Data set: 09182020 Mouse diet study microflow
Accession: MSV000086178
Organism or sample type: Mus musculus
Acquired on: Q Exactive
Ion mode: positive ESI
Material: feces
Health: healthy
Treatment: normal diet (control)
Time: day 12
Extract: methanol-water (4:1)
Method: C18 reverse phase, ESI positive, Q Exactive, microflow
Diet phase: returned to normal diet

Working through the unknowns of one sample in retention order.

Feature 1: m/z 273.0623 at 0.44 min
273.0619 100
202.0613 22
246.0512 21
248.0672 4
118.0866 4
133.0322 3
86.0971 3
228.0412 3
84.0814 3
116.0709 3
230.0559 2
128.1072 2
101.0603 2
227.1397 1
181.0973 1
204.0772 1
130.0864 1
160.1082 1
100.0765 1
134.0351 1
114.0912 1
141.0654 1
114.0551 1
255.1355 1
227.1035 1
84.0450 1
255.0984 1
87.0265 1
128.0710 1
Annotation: Neutral losses: HCN to 246.0512, HNCO to 230.0559, CH3NO to 228.0412. Small ions: 130.0864 C6H12NO2+, 118.0866 C5H12NO2+, 116.0709 C5H10NO2+, 101.0603 C5H9O2+, 84.0814 C5H10N+. Ranked ion formulas (unconfirmed): C12H9N4O4+ (score 0.22, explains 43%).

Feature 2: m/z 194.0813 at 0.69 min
91.0548 100 C7H7+ benzyl/tropylium
76.0400 52 C2H6NO2+
111.9687 13
170.9734 9
142.9783 5
141.9705 5
129.9790 4
Annotation: Likely Phenylacetylglycine, O=C(O)CNC(=O)Cc1ccccc1 (C10H11NO3, [M+H]+). (p = 0.90).
Candidates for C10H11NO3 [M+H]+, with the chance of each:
- Phenylacetylglycine, O=C(O)CNC(=O)Cc1ccccc1 90%
- not listed 10%

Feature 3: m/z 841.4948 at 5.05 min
439.3575 100 C30H47O2+
191.1795 36 C14H23+
457.3677 21 C30H49O3+
203.1797 14 C15H23+
231.1744 12 C16H23O+
121.1014 11 C9H13+
95.0862 11 C7H11+
409.3473 11 C29H45O+
203.1427 11 C14H19O+
421.3480 11 C30H45O+
133.1011 10 C10H13+
427.3579 10 C29H47O2+
189.1640 10 C14H21+
147.1171 9 C11H15+
163.1484 8 C12H19+
249.1848 8 C16H25O2+
109.1015 8 C8H13+
207.1746 8 C14H23O+
205.1588 8 C14H21O+
201.1637 7 C15H21+
135.1173 6 C10H15+
107.0859 6 C8H11+
119.0858 6 C9H11+
159.1172 6 C12H15+
217.1590 6 C15H21O+
161.1325 5 C12H17+
149.1325 5 C11H17+
215.1797 5 C16H23+
423.3601 4
219.1750 4 C15H23O+
85.0291 4 C4H5O2+
217.1949 4 C16H25+
213.1645 4 C16H21+
145.1009 4 C11H13+
145.0493 4
187.1486 4
Annotation: C44H73O15+; most likely C44H72O15 as [M+H]+. No structure assigned. (p = 0.74).
Candidates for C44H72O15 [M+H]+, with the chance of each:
- CC1(C)CC(O)C2(COC3OC(CCO)C(O)C(O)C3O)C(O)CC3(C)C(=CCC4C5(C)CCC(OC6OC(CC(=O)O)C(O)C(O)C6O)C(C)(C)C5CCC43C)C2C1 15%
- not listed 85%

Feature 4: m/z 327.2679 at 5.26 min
286.2743 100
327.2680 87 C23H35O+ precursor
215.1795 60 C16H23+
309.2583 25 C23H33+
268.2638 20
256.2621 18
107.0857 13 C8H11+
95.0860 11 C7H11+
147.1172 11 C11H15+
119.0856 10 C9H11+
161.1326 10 C12H17+
93.0706 9 C7H9+
149.1329 8 C11H17+
81.0706 8 C6H9+
109.1017 8 C8H13+
201.1640 8 C15H21+
133.1015 8 C10H13+
145.1011 7 C11H13+
159.1171 7 C12H15+
121.1018 6 C9H13+
175.1484 5 C13H19+
105.0701 5 C8H9+
309.2922 5
163.1485 5 C12H19+
227.1810 4
187.1468 4
303.3516 4
Annotation: Best ion formula, uncertain: C23H35O+. (p = 0.69).
Candidates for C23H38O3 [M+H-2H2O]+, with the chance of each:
- CC(CC=O)C1CCC2C3CCC4CC(O)CCC4(C)C3CC(O)C12C (in silico) 15%
- not listed 85%

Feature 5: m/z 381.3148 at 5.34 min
381.3147 100 C27H41O+ precursor
109.1017 16 C8H13+
159.1165 14 C12H15+
363.3054 13 C27H39+
145.1010 13 C11H13+
213.1637 11 C16H21+
253.1955 10 C19H25+
255.2104 10 C19H27+
133.1011 9 C10H13+
107.0857 9 C8H11+
227.1794 8 C17H23+
81.0705 7 C6H9+
173.1326 7 C13H17+
171.1169 6 C13H15+
95.0858 6 C7H11+
147.1168 6 C11H15+
119.0860 6 C9H11+
121.1017 6 C9H13+
131.0857 5 C10H11+
187.1479 5 C14H19+
199.1479 5 C15H19+
105.0705 5 C8H9+
185.1328 5 C14H17+
161.1329 5 C12H17+
93.0708 5 C7H9+
215.1802 5 C16H23+
79.0548 4 C6H7+
201.1633 4 C15H21+
123.1167 4 C9H15+
135.1171 4 C10H15+
239.1780 4
281.2257 4
225.1638 4 C17H21+
241.1949 3 C18H25+
157.1019 3 C12H13+
183.1171 3 C14H15+
Annotation: Best ion formula, uncertain: C27H41O+. Class: Steroids and steroid derivatives. Possibly formed in the source. (p = 0.86)

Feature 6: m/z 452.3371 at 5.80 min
357.2790 100 C24H37O2+
447.2419 18
402.2600 13
411.2664 13
339.2689 12 C24H35O+
429.2339 11
321.2562 8
135.1169 7 C10H15+
215.1790 7 C16H23+
95.0860 6 C7H11+
411.7669 6
195.1384 5 C12H19O2+
107.0858 5 C8H11+
221.1534 5 C14H21O2+
81.0705 5 C6H9+
448.2442 5
161.1326 4 C12H17+
247.1698 4 C16H23O2+
229.1953 4
261.1851 4
149.1326 4
147.1170 4
109.1017 4
175.1483 4
189.1640 4
121.1013 3
358.2825 3
402.7628 3
243.2122 3
411.1926 3
Annotation: [M+NH4]+ of C26H42O5; a weak lead is CC(=O)OC1CC2CC(O)CCC2(C)C2CCC3(C)C(C(C)CCC(=O)O)CCC3C12 or something close to it. Class: Steroids and steroid derivatives. (p = 0.51).
Candidates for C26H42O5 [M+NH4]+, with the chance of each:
- CC(=O)OC1CCC2(C)C(CCC3C2CC(O)C2(C)C(C(C)CCC(=O)O)CCC32)C1 25%
- CC(=O)OC1CCC2(C)C(C1)CC(O)C1C2CCC2(C)C(C(C)CCC(=O)O)CCC12 13%
- CC(=O)OC1CC2CC(O)CCC2(C)C2CCC3(C)C(C(C)CCC(=O)O)CCC3C12 13%
- CC(=O)OC1CC2C(CCC3CC(O)CCC32C)C2CCC(C(C)CCC(=O)O)C12C 7%
- not listed 42%
